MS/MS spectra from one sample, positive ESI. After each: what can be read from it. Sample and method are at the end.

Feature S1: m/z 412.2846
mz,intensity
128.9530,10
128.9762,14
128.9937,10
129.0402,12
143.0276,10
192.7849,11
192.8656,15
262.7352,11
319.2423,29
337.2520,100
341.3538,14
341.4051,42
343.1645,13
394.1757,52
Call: Ion formula probably C26H38NO3+. Much of the strong signal is not assigned to this ion. Retention 7.8 min.

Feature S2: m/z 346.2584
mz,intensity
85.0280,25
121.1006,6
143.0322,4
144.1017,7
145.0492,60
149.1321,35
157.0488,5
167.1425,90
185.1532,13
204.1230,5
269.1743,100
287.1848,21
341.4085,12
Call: Ion formula probably C18H36NO5+. (p = 0.89). Retention 7.8 min.
Annotated peaks: 85.0280 = C4H5O2+ | 121.1006 = C9H13+ | 144.1017 = C7H14NO2+ | 145.0492 = C6H9O4+ | 149.1321 = C11H17+ | 157.0488 = C7H9O4+ | 167.1425 = C11H19O+ | 185.1532 = C11H21O2+ | 204.1230 = C9H18NO4+ | 269.1743 = C15H25O4+ loss of C3H11NO | 287.1848 = C15H27O5+ loss of C3H9N

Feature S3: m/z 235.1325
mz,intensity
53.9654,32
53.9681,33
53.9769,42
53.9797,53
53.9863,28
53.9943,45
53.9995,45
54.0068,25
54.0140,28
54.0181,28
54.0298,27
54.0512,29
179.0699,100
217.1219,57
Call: Ion C14H19O3+, likely [M+H]+ of C14H18O3; structure open. Much of the strong signal is not assigned to this ion. Retention 9.9 min.

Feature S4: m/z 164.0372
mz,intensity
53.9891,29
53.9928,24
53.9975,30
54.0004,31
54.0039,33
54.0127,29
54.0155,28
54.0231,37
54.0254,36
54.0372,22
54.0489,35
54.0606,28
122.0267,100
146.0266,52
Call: Ion C5H10NO3S+, likely [M+H]+ of C5H9NO3S; structure open. Much of the strong signal is not assigned to this ion. Retention 7.6 min.

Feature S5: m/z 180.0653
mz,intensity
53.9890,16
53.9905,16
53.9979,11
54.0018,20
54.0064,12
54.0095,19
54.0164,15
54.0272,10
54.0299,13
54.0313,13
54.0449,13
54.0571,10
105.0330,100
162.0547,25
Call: [M+H]+ of C9H9NO3; best candidate, uncertain: Hippuric acid, O=C(O)CNC(=O)c1ccccc1. A better scan would help confirm this. (p = 0.59). Retention 9.7 min.
Possible structures for C9H9NO3 [M+H]+ (probability): Hippuric acid, O=C(O)CNC(=O)c1ccccc1 0.59 | not listed 0.41
Annotated peaks: 53.9979 = C2NO+ | 105.0330 = C7H5O+ loss of C2H5NO2 | 162.0547 = C9H8NO2+ loss of H2O

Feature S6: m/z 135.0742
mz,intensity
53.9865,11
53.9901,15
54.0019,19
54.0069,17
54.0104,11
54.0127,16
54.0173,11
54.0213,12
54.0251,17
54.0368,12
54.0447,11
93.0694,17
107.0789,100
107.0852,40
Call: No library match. Formula: undetermined. Neutral losses: CO to 107.0789. Retention 7.8 min.

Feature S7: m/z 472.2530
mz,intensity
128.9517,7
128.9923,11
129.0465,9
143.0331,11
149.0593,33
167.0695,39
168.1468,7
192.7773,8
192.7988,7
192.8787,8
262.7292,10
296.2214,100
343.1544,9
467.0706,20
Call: Ion formula probably C23H38NO9+. (p = 0.57). Retention 9.3 min.
Annotated peaks: 149.0593 = C9H9O2+ | 167.0695 = C9H11O3+ | 296.2214 = C17H30NO3+ | 343.1544 = C20H23O5+

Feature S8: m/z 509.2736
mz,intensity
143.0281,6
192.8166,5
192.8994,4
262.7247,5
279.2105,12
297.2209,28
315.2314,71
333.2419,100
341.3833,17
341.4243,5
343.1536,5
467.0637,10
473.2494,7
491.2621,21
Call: Ion C27H41O9+, likely [M+H]+ of C27H40O9; structure open. A better scan would help confirm this. (p = 0.76). Retention 7.7 min.
Annotated peaks: 279.2105 = C21H27+ | 297.2209 = C21H29O+ | 315.2314 = C21H31O2+ | 333.2419 = C21H33O3+ | 491.2621 = C27H39O8+ loss of H2O

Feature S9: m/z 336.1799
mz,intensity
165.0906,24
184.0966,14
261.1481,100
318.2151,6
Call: Ion C18H26NO5+, likely [M+H]+ of C18H25NO5; structure open. Likely class: Carboxylic acids and derivatives. (p = 0.83). Retention 7.8 min.
Possible structures for C18H25NO5 [M+H]+ (probability): alpha-CEHC glycine, Cc1c(C)c2c(c(C)c1O)CCC(C)(CCC(=O)NCC(=O)O)O2 0.20 | not listed 0.80
Annotated peaks: 165.0906 = C10H13O2+ | 184.0966 = C9H14NO3+ | 261.1481 = C16H21O3+ loss of C2H5NO2

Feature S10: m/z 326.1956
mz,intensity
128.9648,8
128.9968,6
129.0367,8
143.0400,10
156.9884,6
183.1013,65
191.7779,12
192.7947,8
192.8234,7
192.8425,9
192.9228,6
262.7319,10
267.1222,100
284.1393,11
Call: Ion formula probably C17H28NO5+. Likely class: Fatty Acyls. (p = 0.81). Retention 7.5 min.
Annotated peaks: 183.1013 = C10H15O3+ | 267.1222 = C14H19O5+ loss of C3H9N

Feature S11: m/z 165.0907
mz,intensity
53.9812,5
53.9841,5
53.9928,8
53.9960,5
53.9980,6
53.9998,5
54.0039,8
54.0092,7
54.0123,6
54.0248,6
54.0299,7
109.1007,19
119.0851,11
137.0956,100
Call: Ion C10H13O2+, likely [M+H]+ of C10H12O2; structure open. (p = 0.78). Retention 8.4 min.
Annotated peaks: 109.1007 = C8H13+ loss of C2O2 | 119.0851 = C9H11+ loss of CH2O2 | 137.0956 = C9H13O+ loss of CO

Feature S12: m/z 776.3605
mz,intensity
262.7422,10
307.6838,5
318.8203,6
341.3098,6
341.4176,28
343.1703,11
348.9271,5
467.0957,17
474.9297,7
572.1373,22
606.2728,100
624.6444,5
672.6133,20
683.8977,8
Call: [M+H]+ of C40H53N7O5S2; best candidate, uncertain: Cobicistat, CC(C)c1nc(CN(C)C(=O)NC(CCN2CCOCC2)C(=O)NC(CCC(Cc2ccccc2)NC(=O)OCc2cncs2)Cc2ccccc2)cs1. Likely class: Carboxylic acids and derivatives. (p = 0.62). Retention 9.0 min.
Possible structures for C40H53N7O5S2 [M+H]+ (probability): Cobicistat, CC(C)c1nc(CN(C)C(=O)NC(CCN2CCOCC2)C(=O)NC(CCC(Cc2ccccc2)NC(=O)OCc2cncs2)Cc2ccccc2)cs1 0.62 | CC(C)c1nc(CN(C)C(=O)NC(CCN2CCC(O)C2)C(=O)NC(CCC(Cc2ccccc2)NC(=O)OCc2cncs2)Cc2ccccc2)cs1 0.04 | not listed 0.34
Annotated peaks: 606.2728 = C32H40N5O5S+

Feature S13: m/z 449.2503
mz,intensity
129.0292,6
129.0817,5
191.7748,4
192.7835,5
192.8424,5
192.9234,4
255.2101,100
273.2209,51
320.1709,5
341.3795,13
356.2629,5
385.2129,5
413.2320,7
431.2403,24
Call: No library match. Formula: undetermined. Neutral losses: H2O to 431.2403. Retention 8.7 min.

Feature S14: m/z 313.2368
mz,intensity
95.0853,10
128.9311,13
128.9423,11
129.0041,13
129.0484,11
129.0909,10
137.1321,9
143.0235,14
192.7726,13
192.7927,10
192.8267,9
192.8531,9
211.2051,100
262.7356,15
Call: Ion formula probably C18H33O4+. Much of the strong signal is not assigned to this ion. Retention 9.8 min.

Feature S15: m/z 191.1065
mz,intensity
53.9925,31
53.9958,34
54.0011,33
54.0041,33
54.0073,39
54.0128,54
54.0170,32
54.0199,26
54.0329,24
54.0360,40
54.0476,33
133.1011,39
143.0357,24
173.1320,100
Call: Ion formula probably C12H15O2+. Much of the strong signal is not assigned to this ion. Retention 7.9 min.

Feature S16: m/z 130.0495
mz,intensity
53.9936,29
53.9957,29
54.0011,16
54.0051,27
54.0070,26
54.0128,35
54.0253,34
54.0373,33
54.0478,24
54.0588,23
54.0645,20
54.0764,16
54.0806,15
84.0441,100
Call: Ion formula C5H8NO3+; adduct and structure open. A better scan would help confirm this. Much of the strong signal is not assigned to this ion. Retention 7.8 min.

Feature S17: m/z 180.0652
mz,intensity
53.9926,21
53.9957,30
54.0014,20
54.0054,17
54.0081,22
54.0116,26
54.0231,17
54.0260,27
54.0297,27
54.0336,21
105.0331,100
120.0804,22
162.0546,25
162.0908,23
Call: Ion formula C9H10NO3+; adduct and structure open. A better scan would help confirm this. Much of the strong signal is not assigned to this ion. Retention 8.0 min.

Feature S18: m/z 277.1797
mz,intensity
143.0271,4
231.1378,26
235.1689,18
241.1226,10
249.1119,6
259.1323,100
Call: Ion formula probably C17H25O3+. A better scan would help confirm this. Much of the strong signal is not assigned to this ion. Retention 9.6 min.

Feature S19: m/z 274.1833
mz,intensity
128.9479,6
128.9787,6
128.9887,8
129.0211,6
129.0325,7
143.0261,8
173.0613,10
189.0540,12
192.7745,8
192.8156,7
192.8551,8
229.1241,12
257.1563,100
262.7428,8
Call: Ion formula probably C14H28NO2S+. (p = 0.81). Retention 8.3 min.
Annotated peaks: 257.1563 = C14H25O2S+ loss of NH3

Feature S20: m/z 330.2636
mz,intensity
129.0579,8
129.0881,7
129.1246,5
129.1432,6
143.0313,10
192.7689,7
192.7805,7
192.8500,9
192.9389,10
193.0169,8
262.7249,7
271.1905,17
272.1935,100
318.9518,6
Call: Ion formula probably C18H36NO4+. Much of the strong signal is not assigned to this ion. Retention 8.9 min.

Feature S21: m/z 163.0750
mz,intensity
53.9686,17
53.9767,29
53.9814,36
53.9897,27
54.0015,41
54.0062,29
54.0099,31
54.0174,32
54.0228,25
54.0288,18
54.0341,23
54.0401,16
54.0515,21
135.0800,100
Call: Ion formula probably C10H11O2+. Much of the strong signal is not assigned to this ion. Retention 9.9 min.

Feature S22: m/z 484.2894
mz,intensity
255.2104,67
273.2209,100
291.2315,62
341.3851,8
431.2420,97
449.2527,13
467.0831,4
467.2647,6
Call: Tentatively Androsterone glucuronide, CC12CCC3C(CCC4CC(OC5OC(C(=O)O)C(O)C(O)C5O)CCC43C)C1CCC2=O or a related isomer (C25H38O8, [M+NH4]+). Likely class: Steroids and steroid derivatives. (p = 0.55). Retention 8.7 min.
Possible structures for C25H38O8 [M+NH4]+ (probability): Androsterone glucuronide, CC12CCC3C(CCC4CC(OC5OC(C(=O)O)C(O)C(O)C5O)CCC43C)C1CCC2=O 0.55 | 5alpha-dihydrotestosterone 17-O-(beta-glucuronate), CC12CCC(=O)CC1CCC1C2CCC2(C)C(OC3OC(C(=O)O)C(O)C(O)C3O)CCC12 0.13 | CC12CCC3C(CCC4CC(OC(=O)C5OC(O)C(O)C(O)C5O)CCC43C)C1CCC2=O 0.07 | not listed 0.25
Annotated peaks: 255.2104 = C19H27+ | 273.2209 = C19H29O+ | 291.2315 = C19H31O2+ | 431.2420 = C25H35O6+ loss of 2 H2O + NH3 | 449.2527 = C25H37O7+ loss of H2O + NH3

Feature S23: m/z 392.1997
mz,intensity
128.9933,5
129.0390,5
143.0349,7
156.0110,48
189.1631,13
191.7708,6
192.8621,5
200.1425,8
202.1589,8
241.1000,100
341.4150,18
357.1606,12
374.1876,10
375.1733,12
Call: Tentatively CC(C)CN(CC(O)C(N)Cc1ccccc1)S(=O)(=O)c1ccc(N)cc1 or a related isomer (C20H29N3O3S, [M+H]+). Likely class: Benzene and substituted derivatives. (p = 0.52). Retention 9.3 min.
Possible structures for C20H29N3O3S [M+H]+ (probability): CC(C)CN(CC(O)C(N)Cc1ccccc1)S(=O)(=O)c1ccc(N)cc1 0.39 | not listed 0.61
Annotated peaks: 156.0110 = C6H6NO2S+ | 189.1631 = C14H21+ | 200.1425 = C14H18N+ | 202.1589 = C14H20N+ | 241.1000 = C11H17N2O2S+ | 374.1876 = C20H28N3O2S+ loss of H2O | 375.1733 = C20H27N2O3S+ loss of NH3

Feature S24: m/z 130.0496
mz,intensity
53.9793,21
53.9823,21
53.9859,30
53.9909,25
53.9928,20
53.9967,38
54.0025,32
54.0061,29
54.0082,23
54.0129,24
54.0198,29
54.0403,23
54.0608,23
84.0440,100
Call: Ion formula C5H8NO3+; adduct and structure open. A better scan would help confirm this. Much of the strong signal is not assigned to this ion. Retention 9.6 min.

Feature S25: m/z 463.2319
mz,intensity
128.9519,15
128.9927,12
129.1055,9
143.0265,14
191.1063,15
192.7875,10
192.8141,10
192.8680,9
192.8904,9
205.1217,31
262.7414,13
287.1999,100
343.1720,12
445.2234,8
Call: Ion C25H35O8+, likely [M+H]+ of C25H34O8; structure open. (p = 0.73). Retention 9.5 min.
Annotated peaks: 191.1063 = C12H15O2+ | 205.1217 = C13H17O2+ | 287.1999 = C19H27O2+

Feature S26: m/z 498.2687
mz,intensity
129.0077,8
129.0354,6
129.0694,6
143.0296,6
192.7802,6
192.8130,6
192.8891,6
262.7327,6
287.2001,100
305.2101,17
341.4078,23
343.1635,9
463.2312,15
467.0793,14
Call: Ion C25H40NO9+, likely [M+NH4]+ of C25H36O9; structure open. (p = 0.81). Retention 7.7 min.
Possible structures for C25H36O9 [M+NH4]+ (probability): 11-Oxo-androsterone glucuronide, CC12CC(=O)C3C(CCC4CC(OC5OC(C(=O)O)C(O)C(O)C5O)CCC43C)C1CCC2=O 0.20 | not listed 0.80
Annotated peaks: 129.0694 = C10H9+ | 287.2001 = C19H27O2+ | 305.2101 = C19H29O3+ | 463.2312 = C25H35O8+ loss of H2O + NH3

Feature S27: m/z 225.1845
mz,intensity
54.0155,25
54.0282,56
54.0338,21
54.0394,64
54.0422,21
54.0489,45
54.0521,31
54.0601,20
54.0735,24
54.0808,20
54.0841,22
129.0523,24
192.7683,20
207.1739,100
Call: Ion formula probably C14H25O2+. Much of the strong signal is not assigned to this ion. Retention 8.7 min.

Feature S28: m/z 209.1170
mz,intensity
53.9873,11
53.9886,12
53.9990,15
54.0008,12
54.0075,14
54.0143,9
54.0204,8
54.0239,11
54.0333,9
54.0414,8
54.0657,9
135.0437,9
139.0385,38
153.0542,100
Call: Ion formula C12H17O3+; adduct and structure open. A better scan would help confirm this. (p = 0.97). Retention 9.6 min.
Possible structures for C12H16O3 [M+H]+ (probability): Primin, CCCCCC1=CC(=O)C=C(OC)C1=O 0.16 | not listed 0.84
Annotated peaks: 135.0437 = C8H7O2+ loss of C4H10O | 139.0385 = C7H7O3+ loss of C5H10 | 153.0542 = C8H9O3+ loss of C4H8

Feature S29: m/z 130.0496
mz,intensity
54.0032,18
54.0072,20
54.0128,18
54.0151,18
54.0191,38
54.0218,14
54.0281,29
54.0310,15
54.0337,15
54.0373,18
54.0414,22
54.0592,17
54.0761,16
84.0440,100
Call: Ion formula C5H8NO3+; adduct and structure open. A better scan would help confirm this. Much of the strong signal is not assigned to this ion. Retention 8.7 min.

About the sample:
Source: Homo sapiens
MS platform: LTQ Orbitrap
Study design: Postprandial urine metabolomics in a randomized, single-blinded, two-arm trial of bilberry (Vaccinium myrtillus) and blueberry (Vaccinium corymbosum) supplements. Urine was collected at baseline and several times after intake to follow metabolite kinetics. The data were used to test feature-based molecular networking with nutrition-specific spectral libraries.
Run details: material: urine; treatment: bilberry (Vaccinium myrtillus) supplement; method: positive ionization, DDA, LTQ Orbitrap; time: 120 min
Dataset: FBMN Bilberry Blueberry Intervention Human Trial Urine
